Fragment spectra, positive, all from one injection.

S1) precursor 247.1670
107.0607   8 "C6H7N2+"
124.0872   100 "C6H10N3+"
125.0898   6
148.0872   26 "C8H10N3+ (C4H9N3 lost)"
149.0892   4
165.1136   13 "C8H13N4+ (C4H6N2 lost)"
189.1130   4
What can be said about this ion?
Tentative composition C12H19N6+. Confidence 0.74. Observed at 14.2 min.

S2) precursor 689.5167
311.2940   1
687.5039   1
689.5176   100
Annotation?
Composition C36H74NaO10+; not identified further. This ion alone may not settle the call. Observed at 11.1 min.

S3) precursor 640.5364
133.0866   100
169.1949   12 "C12H25+"
177.1134   71
183.2114   11 "C13H27+"
221.1388   19
283.1800   12
283.2654   18 "C18H35O2+"
311.2971   24 "C20H39O2+"
341.3427   22 "C22H45O2+"
371.2262   25 "C16H35O9+"
385.3680   17
623.5062   40 "C34H71O9+ (NH3 lost)"
624.5099   13
640.5350   18 "C34H74NO9+ precursor"
What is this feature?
Tentatively CCCCCCCCCCCCCCCCCCOCCOCCOCCOCCOCCOCCOCCOCCO or a related isomer (C34H70O9, [M+NH4]+). Confidence 0.51. Observed at 11.2 min.
Candidates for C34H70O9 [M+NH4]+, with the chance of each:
- CCCCCCCCCCCCCCCCCCOCCOCCOCCOCCOCCOCCOCCOCCO, p=51%
- other, p=49%

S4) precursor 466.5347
242.2839   4 "C16H36N+"
250.2513   6
270.3181   5 "C18H40N+"
466.5354   100 "C32H68N+ precursor"
Annotation?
Composition C32H68N+; not identified further. Likely class: Organonitrogen compounds. Confidence 0.96. Observed at 11.4 min.

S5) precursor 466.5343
242.2812   4 "C16H36N+"
270.3140   5 "C18H40N+"
466.5341   100 "C32H68N+ precursor"
Best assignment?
Composition C32H68N+; not identified further. A better scan would help confirm this. Confidence 0.94. Observed at 11.4 min.

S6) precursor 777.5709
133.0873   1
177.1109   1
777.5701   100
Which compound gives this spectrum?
C40H82NaO12+; most likely C40H82O12 as [M+Na]+. No structure assigned. Likely class: Organooxygen compounds. This ion alone may not settle the call. Confidence 0.91. Observed at 11.1 min.

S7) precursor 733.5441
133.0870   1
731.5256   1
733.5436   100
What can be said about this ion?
Tentative composition C38H78NaO11+. A better scan would help confirm this. Observed at 11.1 min.

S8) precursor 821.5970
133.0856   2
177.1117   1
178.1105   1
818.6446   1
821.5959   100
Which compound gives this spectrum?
Tentative composition C42H86NaO13+. Confidence 0.51. Observed at 11.1 min.
Candidates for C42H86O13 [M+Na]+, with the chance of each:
- CCCCCCCCCCCCCCCCCCOCCOCCOCCOCCOCCOCCOCCOCCOCCOCCOCCOCCO, p=22%
- CCCCCCCCCCCCOCC(C)OCC(C)OCC(C)OCC(C)OCC(C)OCC(C)OCCOCCOCCOCCOCCOCCO, p=13%
- other, p=65%

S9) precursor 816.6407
117.0902   14 "C6H13O2+"
133.0868   100
135.1016   9 "C6H15O3+"
177.1127   82
221.1394   25
265.1643   17 "C12H25O6+"
309.1895   13 "C14H29O7+"
341.3401   24 "C22H45O2+"
342.3443   9
353.2176   8 "C16H33O8+"
385.3677   14 "C24H49O3+"
799.6135   28 "C42H87O13+ (NH3 lost)"
800.6157   14
816.6409   76 "C42H90NO13+ precursor"
Best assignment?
Tentatively CCCCCCCCCCCCCCCCCCOCCOCCOCCOCCOCCOCCOCCOCCOCCOCCOCCOCCO or a related isomer (C42H86O13, [M+NH4]+). Confidence 0.52. Observed at 11.1 min.
Candidates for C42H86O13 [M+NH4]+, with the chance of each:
- CCCCCCCCCCCCCCCCCCOCCOCCOCCOCCOCCOCCOCCOCCOCCOCCOCCOCCO, p=40%
- CC(CCC(COCCOCCOCCOCCOCCOCCOCCOCCOCCOCCOCCOCCO)C(C)CC(C)(C)C)CC(C)(C)C, p=3%
- other, p=57%

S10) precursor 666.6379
309.2798   7 "C20H37O2+"
311.2953   100 "C20H39O2+"
312.2971   22
313.2996   4
663.9474   3
664.4330   4
666.6378   26 "C42H84NO4+ precursor"
What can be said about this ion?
Tentative composition C42H84NO4+. Confidence 0.64. Observed at 11.1 min.
Candidates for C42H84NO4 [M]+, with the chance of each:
- dimethylbis[2-(octadecanoyloxy)ethyl]azanium, CCCCCCCCCCCCCCCCCC(=O)OCC[N+](C)(C)CCOC(=O)CCCCCCCCCCCCCCCCC, p=30%
- other, p=70%

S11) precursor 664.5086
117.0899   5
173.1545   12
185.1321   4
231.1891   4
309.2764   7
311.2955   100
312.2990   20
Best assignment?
Candidate ion formulas, none certain: C39H71NO5P+, score 0.09. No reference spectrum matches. Observed at 11.8 min.

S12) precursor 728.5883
133.0868   98
134.0903   19
169.1955   10 "C12H25+"
177.1124   100
178.1155   10
197.2279   13 "C14H29+"
221.1398   22
265.1682   11
341.3416   20 "C22H45O2+"
385.3674   18 "C24H49O3+"
459.2818   19 "C20H43O11+"
711.5592   50 "C38H79O11+ (NH3 lost)"
712.5667   20
728.5882   57 "C38H82NO11+ precursor"
What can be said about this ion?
Tentatively CCCCCCCCCCCCCCCCCCOCCOCCOCCOCCOCCOCCOCCOCCOCCOCCO or a related isomer (C38H78O11, [M+NH4]+). Likely class: Organooxygen compounds. Confidence 0.52. Observed at 11.1 min.
Candidates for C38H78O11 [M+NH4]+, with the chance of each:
- CCCCCCCCCCCCCCCCCCOCCOCCOCCOCCOCCOCCOCCOCCOCCOCCO, p=38%
- other, p=62%

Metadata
Organism listed for the study: Homo sapiens
MS platform: maXis
Material: child mattress dust
Health: no asthma
Title: Mattress Dust
